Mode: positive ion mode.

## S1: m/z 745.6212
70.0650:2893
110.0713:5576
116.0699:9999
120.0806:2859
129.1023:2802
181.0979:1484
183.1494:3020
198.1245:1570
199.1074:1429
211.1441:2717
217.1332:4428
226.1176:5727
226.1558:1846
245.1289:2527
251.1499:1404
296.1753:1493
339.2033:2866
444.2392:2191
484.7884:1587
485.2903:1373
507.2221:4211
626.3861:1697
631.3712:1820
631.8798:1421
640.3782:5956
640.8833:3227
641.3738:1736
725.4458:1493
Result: Small ions: 129.1023 C6H13N2O+, 120.0806 C8H10N+, 110.0713 C5H8N3+, 70.0650 C4H8N+. Possible markers: 120.0806 (phenylalanine immonium), 110.0713 (histidine immonium), 70.0650 (proline immonium). tR 4.7 min.

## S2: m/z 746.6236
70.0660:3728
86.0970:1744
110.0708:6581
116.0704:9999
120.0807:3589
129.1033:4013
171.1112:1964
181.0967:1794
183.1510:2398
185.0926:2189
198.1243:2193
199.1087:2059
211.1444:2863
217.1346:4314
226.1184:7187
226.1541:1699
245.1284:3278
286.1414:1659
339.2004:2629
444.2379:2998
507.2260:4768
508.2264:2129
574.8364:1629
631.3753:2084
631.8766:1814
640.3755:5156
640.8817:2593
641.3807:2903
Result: Small ions: 120.0807 C8H10N+, 116.0704 C5H10NO2+, 110.0708 C5H8N3+. Possible markers: 120.0807 (phenylalanine immonium), 110.0708 (histidine immonium). tR 4.7 min.

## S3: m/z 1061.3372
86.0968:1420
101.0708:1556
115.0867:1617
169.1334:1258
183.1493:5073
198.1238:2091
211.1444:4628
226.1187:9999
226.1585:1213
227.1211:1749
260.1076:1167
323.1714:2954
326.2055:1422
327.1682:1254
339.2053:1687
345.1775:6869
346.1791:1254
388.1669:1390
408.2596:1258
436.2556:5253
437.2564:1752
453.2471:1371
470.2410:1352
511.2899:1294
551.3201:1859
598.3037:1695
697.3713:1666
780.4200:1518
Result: Small ions: 169.1334 C9H17N2O+, 115.0867 C5H11N2O+, 101.0708 C4H9N2O+, 86.0968 C5H12N+. tR 5.0 min.

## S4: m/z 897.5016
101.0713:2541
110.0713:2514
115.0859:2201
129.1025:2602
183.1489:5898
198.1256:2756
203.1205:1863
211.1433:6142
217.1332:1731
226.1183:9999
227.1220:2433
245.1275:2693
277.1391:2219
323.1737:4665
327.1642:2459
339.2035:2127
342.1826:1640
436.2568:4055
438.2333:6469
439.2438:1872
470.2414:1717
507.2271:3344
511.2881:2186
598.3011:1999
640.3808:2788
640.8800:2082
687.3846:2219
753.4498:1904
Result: Small ions: 129.1025 C6H13N2O+, 110.0713 C5H8N3+, 101.0713 C4H9N2O+. Possible markers: 110.0713 (histidine immonium). tR 5.0 min.

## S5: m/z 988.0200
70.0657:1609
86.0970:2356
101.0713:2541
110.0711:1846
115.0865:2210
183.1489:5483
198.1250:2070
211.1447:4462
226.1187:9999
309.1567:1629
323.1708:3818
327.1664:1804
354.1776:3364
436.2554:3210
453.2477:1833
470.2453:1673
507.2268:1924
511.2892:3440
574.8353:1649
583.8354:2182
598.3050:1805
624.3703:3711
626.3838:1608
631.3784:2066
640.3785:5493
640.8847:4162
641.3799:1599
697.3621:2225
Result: Small ions: 115.0865 C5H11N2O+, 110.0711 C5H8N3+, 101.0713 C4H9N2O+. Possible markers: 110.0711 (histidine immonium). tR 5.0 min.

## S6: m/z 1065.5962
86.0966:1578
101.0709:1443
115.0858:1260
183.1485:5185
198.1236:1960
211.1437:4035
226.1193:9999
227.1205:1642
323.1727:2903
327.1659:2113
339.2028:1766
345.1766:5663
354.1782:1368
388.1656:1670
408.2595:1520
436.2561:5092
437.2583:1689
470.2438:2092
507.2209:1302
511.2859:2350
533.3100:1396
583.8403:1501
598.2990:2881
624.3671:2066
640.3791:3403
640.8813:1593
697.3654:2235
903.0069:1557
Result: Small ions: 101.0709 C4H9N2O+, 86.0966 C5H12N+. Possible markers: 86.0966 (leucine or isoleucine immonium). tR 5.0 min.

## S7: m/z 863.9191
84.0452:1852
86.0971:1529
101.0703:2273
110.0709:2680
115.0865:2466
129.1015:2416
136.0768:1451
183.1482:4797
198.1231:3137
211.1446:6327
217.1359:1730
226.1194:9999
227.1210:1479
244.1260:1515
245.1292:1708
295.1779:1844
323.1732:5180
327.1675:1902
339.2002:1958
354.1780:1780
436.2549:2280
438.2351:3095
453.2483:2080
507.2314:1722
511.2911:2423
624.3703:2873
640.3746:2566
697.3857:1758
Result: Small ions: 115.0865 C5H11N2O+, 110.0709 C5H8N3+. Possible markers: 110.0709 (histidine immonium). tR 5.0 min.

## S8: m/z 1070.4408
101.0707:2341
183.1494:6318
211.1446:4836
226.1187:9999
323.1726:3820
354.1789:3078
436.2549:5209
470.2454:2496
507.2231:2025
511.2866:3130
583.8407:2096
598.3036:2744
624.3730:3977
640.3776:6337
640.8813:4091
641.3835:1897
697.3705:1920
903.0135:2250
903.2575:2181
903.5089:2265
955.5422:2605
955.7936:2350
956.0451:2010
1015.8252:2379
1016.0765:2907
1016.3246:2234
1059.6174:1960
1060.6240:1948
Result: Small ions: 101.0707 C4H9N2O+. tR 5.1 min.

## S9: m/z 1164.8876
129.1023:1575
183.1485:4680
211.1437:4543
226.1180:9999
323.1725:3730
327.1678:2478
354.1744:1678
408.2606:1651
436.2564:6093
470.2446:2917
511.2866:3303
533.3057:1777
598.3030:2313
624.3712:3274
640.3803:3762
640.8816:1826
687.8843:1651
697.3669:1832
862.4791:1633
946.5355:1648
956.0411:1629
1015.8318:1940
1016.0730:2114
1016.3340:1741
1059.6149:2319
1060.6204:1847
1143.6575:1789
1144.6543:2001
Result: Small ions: 129.1023 C6H13N2O+. tR 5.1 min.

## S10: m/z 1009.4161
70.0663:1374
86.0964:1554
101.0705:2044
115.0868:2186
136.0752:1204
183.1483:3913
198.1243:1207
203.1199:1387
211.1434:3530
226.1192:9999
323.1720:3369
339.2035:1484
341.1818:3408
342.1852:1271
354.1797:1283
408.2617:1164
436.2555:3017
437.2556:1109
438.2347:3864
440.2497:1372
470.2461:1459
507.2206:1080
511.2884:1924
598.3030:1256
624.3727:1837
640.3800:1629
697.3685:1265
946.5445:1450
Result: Small ions: 136.0752 C8H10NO+, 115.0868 C5H11N2O+, 101.0705 C4H9N2O+, 86.0964 C5H12N+. Possible markers: 86.0964 (leucine or isoleucine immonium). tR 5.1 min.

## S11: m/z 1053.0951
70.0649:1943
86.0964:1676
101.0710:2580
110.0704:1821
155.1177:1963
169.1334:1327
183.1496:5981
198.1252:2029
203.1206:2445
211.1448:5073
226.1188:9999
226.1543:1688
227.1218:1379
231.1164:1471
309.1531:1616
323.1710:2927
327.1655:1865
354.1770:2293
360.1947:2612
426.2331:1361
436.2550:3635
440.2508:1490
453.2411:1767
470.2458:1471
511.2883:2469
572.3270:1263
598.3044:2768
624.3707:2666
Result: Small ions: 169.1334 C9H17N2O+, 155.1177 C8H15N2O+, 101.0710 C4H9N2O+, 86.0964 C5H12N+, 70.0649 C4H8N+. Possible markers: 86.0964 (leucine or isoleucine immonium), 70.0649 (proline immonium). tR 5.1 min.

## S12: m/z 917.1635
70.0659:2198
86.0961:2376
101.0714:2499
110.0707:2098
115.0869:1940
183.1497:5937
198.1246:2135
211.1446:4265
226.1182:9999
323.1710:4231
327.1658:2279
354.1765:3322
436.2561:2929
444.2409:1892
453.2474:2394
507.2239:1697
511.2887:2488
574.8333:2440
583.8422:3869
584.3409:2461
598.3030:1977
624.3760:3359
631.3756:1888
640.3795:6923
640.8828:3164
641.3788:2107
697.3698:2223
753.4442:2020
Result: Small ions: 115.0869 C5H11N2O+, 110.0707 C5H8N3+, 86.0961 C5H12N+. Possible markers: 110.0707 (histidine immonium), 86.0961 (leucine or isoleucine immonium). tR 5.1 min.

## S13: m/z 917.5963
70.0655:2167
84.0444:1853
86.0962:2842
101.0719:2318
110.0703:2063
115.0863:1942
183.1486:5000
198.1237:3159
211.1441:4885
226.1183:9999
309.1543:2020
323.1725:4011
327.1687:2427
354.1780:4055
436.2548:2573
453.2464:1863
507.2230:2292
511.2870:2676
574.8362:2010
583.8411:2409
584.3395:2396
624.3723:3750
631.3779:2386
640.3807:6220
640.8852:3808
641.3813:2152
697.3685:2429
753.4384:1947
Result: Small ions: 115.0863 C5H11N2O+, 86.0962 C5H12N+, 84.0444 C4H6NO+. Possible markers: 86.0962 (leucine or isoleucine immonium), 84.0444 (glutamate or glutamine fragment). tR 5.1 min.

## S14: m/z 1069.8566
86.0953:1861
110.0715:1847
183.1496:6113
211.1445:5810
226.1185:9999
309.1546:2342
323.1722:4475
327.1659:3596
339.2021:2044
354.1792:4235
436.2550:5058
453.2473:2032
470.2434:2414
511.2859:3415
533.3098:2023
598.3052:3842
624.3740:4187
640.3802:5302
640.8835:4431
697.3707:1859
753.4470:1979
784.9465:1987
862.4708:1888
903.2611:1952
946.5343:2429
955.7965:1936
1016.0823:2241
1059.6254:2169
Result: Small ions: 110.0715 C5H8N3+. Possible markers: 110.0715 (histidine immonium). tR 5.1 min.

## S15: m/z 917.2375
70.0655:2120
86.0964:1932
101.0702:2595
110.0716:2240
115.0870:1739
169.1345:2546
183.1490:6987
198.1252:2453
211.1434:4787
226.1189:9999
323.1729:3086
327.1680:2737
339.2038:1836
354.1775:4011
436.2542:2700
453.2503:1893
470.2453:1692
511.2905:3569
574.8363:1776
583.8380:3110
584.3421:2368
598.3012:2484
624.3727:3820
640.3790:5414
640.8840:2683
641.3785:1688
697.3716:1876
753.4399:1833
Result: Small ions: 110.0716 C5H8N3+, 86.0964 C5H12N+, 70.0655 C4H8N+. Possible markers: 110.0716 (histidine immonium), 86.0964 (leucine or isoleucine immonium), 70.0655 (proline immonium). tR 5.1 min.

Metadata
Species: Homo sapiens
Acquired on: maXis
Study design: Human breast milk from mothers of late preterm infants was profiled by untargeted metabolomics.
Preparation in this study: Milk extracted with ethanol; C18 reversed-phase UPLC on a Bruker maXis Impact, positive mode LC-MS/MS.
Material: breast milk
Clinical group: healthy
Extract: ethanol
Method: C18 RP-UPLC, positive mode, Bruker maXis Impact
